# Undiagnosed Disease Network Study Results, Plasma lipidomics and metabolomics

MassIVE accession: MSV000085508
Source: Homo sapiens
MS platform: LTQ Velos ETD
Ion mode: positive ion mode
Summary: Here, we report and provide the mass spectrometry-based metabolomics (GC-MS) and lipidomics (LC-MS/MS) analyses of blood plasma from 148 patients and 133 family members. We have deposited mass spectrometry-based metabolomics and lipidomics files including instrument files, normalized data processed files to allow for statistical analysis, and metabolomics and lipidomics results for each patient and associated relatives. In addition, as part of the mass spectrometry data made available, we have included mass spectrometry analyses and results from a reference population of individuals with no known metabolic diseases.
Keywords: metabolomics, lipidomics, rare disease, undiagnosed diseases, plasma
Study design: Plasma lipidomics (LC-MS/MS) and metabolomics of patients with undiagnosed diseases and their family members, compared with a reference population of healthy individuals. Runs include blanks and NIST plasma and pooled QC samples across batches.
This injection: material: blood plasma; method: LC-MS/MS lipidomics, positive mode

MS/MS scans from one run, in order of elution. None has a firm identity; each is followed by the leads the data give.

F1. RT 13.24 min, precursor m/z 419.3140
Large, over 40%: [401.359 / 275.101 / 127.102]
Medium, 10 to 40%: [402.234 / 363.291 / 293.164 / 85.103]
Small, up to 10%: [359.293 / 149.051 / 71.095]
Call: Composition C26H43O4+; not identified further. This scan alone may not settle the call. Some main peaks are unassigned, so the spectrum may be mixed.

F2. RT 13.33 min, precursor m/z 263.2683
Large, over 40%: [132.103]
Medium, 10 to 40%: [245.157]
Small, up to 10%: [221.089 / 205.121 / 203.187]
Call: Best ion formula, uncertain: C14H35N2O2+. This scan alone may not settle the call.

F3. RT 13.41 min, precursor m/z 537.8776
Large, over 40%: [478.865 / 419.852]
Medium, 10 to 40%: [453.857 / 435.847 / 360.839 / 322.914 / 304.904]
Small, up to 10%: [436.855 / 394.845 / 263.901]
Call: Reads as inorganic or metal-containing ion. Estimated probability 0.80.

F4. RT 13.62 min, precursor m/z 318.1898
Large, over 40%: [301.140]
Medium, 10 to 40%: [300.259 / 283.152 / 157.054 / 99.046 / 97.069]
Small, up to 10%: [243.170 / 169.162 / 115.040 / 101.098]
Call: Composition C15H28NO6+; not identified further. This scan alone may not settle the call. Some main peaks are unassigned, so the spectrum may be mixed.

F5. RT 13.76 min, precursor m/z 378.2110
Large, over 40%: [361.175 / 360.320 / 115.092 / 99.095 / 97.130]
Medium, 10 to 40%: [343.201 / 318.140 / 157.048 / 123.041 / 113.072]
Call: Best ion formula, uncertain: C17H32NO8+. This scan alone may not settle the call.

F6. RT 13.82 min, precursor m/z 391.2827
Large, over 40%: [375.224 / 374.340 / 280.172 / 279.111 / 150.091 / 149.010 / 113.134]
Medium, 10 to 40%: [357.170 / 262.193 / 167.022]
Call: Best ion formula, uncertain: C24H39O4+. Some main peaks are unassigned, so the spectrum may be mixed.

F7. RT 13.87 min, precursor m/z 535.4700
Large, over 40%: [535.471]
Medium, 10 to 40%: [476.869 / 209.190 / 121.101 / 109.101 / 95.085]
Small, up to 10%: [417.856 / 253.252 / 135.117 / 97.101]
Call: Composition C34H63O4+; not identified further. This scan alone may not settle the call. Estimated probability 0.91.
Peaks: m/z 535.471 C34H63O4+ precursor; m/z 253.252 C17H33O+; m/z 209.190 C14H25O+; m/z 135.117 C10H15+; m/z 121.101 C9H13+; m/z 109.101 C8H13+; m/z 97.101 C7H13+; m/z 95.085 C7H11+

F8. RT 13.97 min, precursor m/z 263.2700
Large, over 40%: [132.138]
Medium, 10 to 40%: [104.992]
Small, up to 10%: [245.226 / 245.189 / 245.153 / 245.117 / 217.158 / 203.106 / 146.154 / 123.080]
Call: Best ion formula, uncertain: C14H35N2O2+. Estimated probability 0.74.
Peaks: m/z 132.138 C7H18NO+

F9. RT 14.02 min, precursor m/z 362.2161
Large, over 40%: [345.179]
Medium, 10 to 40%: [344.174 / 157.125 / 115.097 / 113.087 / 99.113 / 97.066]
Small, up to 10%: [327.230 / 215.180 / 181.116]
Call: Best ion formula, uncertain: C17H32NO7+. This scan alone may not settle the call.

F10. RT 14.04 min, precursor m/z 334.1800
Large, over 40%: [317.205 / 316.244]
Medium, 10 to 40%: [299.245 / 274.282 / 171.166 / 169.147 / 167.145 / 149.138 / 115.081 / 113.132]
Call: Fragments with one fitting formula: 113.132 C8H17+.

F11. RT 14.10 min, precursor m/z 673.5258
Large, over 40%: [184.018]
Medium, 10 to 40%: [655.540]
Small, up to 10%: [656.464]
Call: Composition C37H74N2O6P+; not identified further. This scan alone may not settle the call.

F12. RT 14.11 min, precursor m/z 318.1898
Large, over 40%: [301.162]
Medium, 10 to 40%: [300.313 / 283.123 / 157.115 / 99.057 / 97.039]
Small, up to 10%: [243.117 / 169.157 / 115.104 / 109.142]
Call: Best ion formula, uncertain: C15H28NO6+. This scan alone may not settle the call.

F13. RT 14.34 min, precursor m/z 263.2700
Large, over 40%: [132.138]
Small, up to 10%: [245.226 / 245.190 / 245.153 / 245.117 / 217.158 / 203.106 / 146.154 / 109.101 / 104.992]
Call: Best ion formula, uncertain: C14H35N2O2+. Estimated probability 0.74.
Peaks: m/z 132.138 C7H18NO+

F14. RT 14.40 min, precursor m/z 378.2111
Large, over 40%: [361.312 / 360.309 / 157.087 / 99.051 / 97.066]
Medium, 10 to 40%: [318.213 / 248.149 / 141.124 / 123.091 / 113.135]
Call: Fragments with one fitting formula: 123.091 C7H11N2+.

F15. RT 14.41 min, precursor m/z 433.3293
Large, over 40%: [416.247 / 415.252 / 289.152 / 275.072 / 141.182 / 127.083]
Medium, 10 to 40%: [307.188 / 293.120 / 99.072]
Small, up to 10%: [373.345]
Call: Best ion formula, uncertain: C27H45O4+. Some main peaks are unassigned, so the spectrum may be mixed.
